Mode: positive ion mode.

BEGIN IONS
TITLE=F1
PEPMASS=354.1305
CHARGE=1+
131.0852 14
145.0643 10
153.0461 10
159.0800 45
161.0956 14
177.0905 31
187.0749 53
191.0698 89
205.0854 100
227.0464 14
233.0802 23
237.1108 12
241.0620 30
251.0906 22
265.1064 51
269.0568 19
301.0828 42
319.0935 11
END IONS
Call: Likely calcium adduct ion: CaC11H26N2O8+. RT 226 s.

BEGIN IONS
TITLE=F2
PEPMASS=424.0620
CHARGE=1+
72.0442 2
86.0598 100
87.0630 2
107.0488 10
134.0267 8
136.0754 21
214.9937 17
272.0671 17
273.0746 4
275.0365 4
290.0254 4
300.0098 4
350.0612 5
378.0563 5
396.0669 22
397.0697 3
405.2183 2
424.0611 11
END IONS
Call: Neutral losses: CO to 396.0669. Assigned ions: 396.0669 C16H18N3O5S2+, 378.0563 C16H16N3O4S2+, 136.0754 C8H10NO+, 134.0267 C4H8NO2S+, 107.0488 C7H7O+, 86.0598 C4H8NO+. C17H18N3O6S2+; most likely C17H17N3O6S2 as [M+H]+. No structure assigned. RT 226 s.

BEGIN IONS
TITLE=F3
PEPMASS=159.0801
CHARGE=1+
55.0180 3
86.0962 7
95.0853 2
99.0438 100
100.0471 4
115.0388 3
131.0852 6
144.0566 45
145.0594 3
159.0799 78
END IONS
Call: Tentative composition C11H11O+. RT 227 s.

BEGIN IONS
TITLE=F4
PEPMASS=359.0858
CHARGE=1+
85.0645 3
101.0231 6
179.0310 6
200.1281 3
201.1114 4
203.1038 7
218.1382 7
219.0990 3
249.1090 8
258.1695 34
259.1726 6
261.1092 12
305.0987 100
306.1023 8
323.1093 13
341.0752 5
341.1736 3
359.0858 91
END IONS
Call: Neutral losses: HCl to 323.1093, H3PO4 to 261.1092. By mass alone: 101.0231 C4H5O3+. No formula scored well. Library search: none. RT 227 s.

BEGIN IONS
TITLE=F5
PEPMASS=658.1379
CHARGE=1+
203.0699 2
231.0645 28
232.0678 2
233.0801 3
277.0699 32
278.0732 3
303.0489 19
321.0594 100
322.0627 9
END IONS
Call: Tentative composition C30H28NO16+. This ion alone may not settle the call. RT 227 s.

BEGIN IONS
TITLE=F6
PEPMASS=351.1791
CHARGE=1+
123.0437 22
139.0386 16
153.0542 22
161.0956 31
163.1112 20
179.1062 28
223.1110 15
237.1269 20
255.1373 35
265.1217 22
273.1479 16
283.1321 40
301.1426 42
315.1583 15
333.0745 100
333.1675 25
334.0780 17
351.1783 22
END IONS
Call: Neutral losses: 2 H2O to 315.1583. Peaks explained: 333.1675 C19H25O5+, 301.1426 C18H21O4+, 283.1321 C18H19O3+, 255.1373 C17H19O2+, 179.1062 C11H15O2+, 161.0956 C11H13O+. C19H27O6+; most likely C19H26O6 as [M+H]+. No structure assigned. RT 228 s.
Structure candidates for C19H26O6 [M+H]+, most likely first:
  COC(=O)C(C)=CCCC(C)=CCC1(CC(=O)O)CC(=O)CCC1=O, p=7%
  C=C(CCC(=O)O)C1CCC2(C)OC3=C(CC12)C(=O)C(OC)CC3O (in silico), p=3%
  none of these, p=90%

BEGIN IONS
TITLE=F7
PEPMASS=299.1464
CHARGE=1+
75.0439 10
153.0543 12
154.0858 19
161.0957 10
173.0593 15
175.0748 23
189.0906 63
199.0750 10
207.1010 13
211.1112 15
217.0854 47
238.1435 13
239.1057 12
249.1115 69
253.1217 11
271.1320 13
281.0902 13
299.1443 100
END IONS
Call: Tentative composition C13H24NaO6+. This ion alone may not settle the call. RT 228 s.

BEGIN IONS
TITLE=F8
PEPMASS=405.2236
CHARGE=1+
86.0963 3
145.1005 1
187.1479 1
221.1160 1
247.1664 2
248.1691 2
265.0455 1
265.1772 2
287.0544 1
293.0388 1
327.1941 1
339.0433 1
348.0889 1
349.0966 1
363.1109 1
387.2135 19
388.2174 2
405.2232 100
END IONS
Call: Neutral losses: H2O to 387.2135. By mass alone: 86.0963 C5H12N+. No formula scored well. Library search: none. RT 228 s.

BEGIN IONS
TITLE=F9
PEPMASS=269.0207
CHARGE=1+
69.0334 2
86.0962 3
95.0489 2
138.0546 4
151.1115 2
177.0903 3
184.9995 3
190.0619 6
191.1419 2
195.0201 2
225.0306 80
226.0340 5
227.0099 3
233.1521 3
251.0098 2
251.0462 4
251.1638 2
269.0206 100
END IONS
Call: Likely metal adduct ion. RT 228 s.

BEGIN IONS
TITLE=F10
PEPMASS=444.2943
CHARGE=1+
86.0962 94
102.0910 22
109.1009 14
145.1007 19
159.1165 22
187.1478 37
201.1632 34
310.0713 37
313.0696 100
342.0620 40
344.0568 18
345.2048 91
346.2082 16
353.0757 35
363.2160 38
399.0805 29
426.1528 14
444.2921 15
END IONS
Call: Tentative composition C23H42NO7+. This spectrum alone may not be enough to confirm it. RT 229 s.

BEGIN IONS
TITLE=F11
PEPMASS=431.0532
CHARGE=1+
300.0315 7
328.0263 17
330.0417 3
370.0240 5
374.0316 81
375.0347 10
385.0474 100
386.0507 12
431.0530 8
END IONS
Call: Neutral losses: CH2O2 to 385.0474. Fragments: 385.0474 C18H13N2O6S+, 374.0316 C17H12NO7S+. C19H15N2O8S+; most likely C19H14N2O8S as [M+H]+. No structure assigned. Likely class: Carboxylic acids and derivatives. RT 229 s.

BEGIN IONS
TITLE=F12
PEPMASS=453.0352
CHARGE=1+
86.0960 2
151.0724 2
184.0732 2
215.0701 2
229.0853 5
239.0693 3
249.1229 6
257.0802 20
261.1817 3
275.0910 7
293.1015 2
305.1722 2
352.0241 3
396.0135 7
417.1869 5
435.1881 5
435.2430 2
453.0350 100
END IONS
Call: C19H14N2NaO8S+; most likely C19H14N2O8S as [M+Na]+. No structure assigned. This ion alone may not settle the call. RT 229 s.

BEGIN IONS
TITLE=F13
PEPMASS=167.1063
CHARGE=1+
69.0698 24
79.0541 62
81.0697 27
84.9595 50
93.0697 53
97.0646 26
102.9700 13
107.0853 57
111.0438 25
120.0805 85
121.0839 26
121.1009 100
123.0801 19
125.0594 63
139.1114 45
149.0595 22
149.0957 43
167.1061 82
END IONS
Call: Neutral losses: H2O to 149.0957, CO to 139.1114, C3H6 to 125.0594, C2H4O2 to 107.0853. By mass alone: 125.0594 C7H9O2+, 120.0805 C8H10N+, 79.0541 C6H7+. Often a marker: 120.0805 (phenylalanine immonium); isomers are possible. No formula scored well. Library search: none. RT 229 s.

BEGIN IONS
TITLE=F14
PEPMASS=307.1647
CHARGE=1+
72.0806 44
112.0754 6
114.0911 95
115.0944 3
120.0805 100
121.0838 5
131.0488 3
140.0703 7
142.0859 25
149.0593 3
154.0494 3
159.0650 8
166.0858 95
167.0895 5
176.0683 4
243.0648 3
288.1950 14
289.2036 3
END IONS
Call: Main product ions: 166.0858 C9H12NO2+, 120.0805 C8H10N+, 114.0911 C6H12NO+. Tentatively Acetyl-valyl-phenylalanine, CC(=O)NC(C(=O)NC(Cc1ccccc1)C(=O)O)C(C)C or a related isomer (C16H22N2O4, [M+H]+). Likely class: Carboxylic acids and derivatives. RT 230 s.
Structure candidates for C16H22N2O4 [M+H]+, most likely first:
  Acetyl-valyl-phenylalanine, CC(=O)NC(C(=O)NC(Cc1ccccc1)C(=O)O)C(C)C, p=55%
  none of these, p=45%

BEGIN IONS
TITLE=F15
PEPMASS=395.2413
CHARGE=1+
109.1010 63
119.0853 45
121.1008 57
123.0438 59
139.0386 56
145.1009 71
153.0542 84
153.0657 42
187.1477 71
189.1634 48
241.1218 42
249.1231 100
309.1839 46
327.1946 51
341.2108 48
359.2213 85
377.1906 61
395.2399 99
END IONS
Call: Neutral losses: 2 H2O to 359.2213, 3 H2O to 341.2108. Fragment formulas: 359.2213 C22H31O4+, 187.1477 C14H19+, 153.0542 C8H9O3+, 145.1009 C11H13+, 123.0438 C7H7O2+, 109.1010 C8H13+. C22H35O6+; most likely C22H34O6 as [M+H]+. No structure assigned. Likely class: Prenol lipids. RT 230 s.
Structure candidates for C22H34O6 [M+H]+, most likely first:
  Guignardone W, COC1CC(O)C2=C(CC3C(C(C)=CCC(O)C(C)(C)O)CCC3(C)O2)C1=O, p=35%
  none of these, p=65%

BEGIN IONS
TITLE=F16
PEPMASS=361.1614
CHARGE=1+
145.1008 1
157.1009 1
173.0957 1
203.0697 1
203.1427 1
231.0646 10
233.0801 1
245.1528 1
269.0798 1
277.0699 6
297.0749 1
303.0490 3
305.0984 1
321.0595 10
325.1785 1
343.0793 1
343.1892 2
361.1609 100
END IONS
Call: Neutral losses: C4H8 to 305.0984. Tentative composition C18H26NaO6+. A better scan would help confirm this. RT 231 s.

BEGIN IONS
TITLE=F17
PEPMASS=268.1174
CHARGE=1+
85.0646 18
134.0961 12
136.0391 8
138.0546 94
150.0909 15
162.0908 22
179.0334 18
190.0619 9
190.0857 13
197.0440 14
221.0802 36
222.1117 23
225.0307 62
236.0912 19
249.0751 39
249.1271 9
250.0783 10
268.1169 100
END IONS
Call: Neutral losses: CH4O to 236.0912, CH2O2 to 222.1117. Peaks explained: 236.0912 C12H14NO4+, 222.1117 C12H16NO3+, 221.0802 C12H13O4+, 179.0334 C9H7O4+, 162.0908 C10H12NO+, 138.0546 C7H8NO2+. Tentative composition C13H18NO5+. RT 231 s.

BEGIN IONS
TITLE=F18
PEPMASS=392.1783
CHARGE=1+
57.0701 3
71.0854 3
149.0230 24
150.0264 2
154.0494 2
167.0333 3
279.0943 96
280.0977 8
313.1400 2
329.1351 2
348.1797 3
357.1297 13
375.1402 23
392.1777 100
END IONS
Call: Fragments: 279.0943 C11H16N2NaO5+, 149.0230 C8H5O3+. C17H27N3NaO6+; most likely C17H27N3O6 as [M+Na]+. No structure assigned. RT 231 s.

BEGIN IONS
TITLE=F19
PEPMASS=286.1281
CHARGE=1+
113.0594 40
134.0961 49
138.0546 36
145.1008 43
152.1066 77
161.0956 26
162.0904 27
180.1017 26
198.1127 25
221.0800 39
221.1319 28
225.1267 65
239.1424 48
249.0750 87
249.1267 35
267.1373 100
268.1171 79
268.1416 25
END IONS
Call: Neutral losses: H2O to 268.1171. Fragments: 268.1171 C13H18NO5+, 221.0800 C12H13O4+, 152.1066 C9H14NO+, 145.1008 C11H13+, 134.0961 C9H12N+, 113.0594 C6H9O2+. Tentative composition C13H20NO6+. RT 232 s.

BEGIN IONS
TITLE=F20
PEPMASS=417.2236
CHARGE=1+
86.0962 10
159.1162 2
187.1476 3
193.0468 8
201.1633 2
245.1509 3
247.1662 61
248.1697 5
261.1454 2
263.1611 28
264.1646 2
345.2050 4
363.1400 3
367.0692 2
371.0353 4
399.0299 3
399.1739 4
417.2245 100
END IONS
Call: By mass alone: 86.0962 C5H12N+. Often a marker: 86.0962 (leucine or isoleucine immonium); isomers are possible. No formula scored well. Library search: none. RT 232 s.

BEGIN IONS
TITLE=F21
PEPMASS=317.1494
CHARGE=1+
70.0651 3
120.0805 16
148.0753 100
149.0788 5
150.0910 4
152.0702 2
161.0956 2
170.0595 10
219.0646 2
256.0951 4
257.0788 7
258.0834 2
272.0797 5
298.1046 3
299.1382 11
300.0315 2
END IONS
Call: Neutral losses: H2O to 299.1382. Fragment formulas: 148.0753 C9H10NO+, 120.0805 C8H10N+. Tentative composition C17H21N2O4+. RT 232 s.

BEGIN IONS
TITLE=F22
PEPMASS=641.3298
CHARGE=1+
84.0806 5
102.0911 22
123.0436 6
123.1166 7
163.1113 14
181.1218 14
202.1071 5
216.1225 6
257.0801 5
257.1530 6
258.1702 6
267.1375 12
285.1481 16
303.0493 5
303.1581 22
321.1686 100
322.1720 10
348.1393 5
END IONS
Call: Assigned ions: 321.1686 C18H25O5+, 303.1581 C18H23O4+. Tentative composition C36H49O10+. RT 233 s.

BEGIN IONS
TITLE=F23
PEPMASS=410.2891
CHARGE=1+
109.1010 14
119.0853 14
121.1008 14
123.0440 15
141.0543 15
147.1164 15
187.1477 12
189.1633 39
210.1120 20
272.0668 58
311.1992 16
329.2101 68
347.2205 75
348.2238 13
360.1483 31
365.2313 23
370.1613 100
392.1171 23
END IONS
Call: Neutral losses: C2H7N to 365.2313. Main product ions: 365.2313 C21H33O5+, 347.2205 C21H31O4+, 329.2101 C21H29O3+, 189.1633 C14H21+. C23H40NO5+; most likely C23H36O5 as [M+NH4]+. No structure assigned. RT 233 s.

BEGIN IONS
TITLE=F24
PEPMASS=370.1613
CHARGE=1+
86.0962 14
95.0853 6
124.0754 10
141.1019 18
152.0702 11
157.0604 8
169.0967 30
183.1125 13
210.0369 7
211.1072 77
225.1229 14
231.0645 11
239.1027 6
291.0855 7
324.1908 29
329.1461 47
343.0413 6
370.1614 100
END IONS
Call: Tentative composition C19H25NNaO5+. A better scan would help confirm this. Much of the strong signal is not assigned to this ion. RT 233 s.

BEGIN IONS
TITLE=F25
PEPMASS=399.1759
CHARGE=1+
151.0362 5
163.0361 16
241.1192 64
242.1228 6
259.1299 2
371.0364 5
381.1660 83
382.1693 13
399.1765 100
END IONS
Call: Neutral losses: H2O to 381.1660. Ranked ion formulas (unconfirmed): C21H28NaO6+, score 0.58. Top candidate: [M+Na]+ of C21H28O6. If C21H28NaO6+: assigned ions: 381.1660 C21H26NaO5+, 241.1192 C14H18NaO2+. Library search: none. RT 233 s.

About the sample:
Sample origin: Alternaria
Instrument: Q Exactive
Preparation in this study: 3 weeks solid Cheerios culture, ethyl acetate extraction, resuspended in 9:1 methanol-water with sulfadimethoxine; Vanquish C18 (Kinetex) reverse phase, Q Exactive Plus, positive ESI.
Material: fungal culture extract
Method: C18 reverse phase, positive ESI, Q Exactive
Extract: ethyl acetate
Time: 3 weeks
Data set: Chemical and Genetic Fungal Diversity
Keywords: LCMS, ALTERNARIA
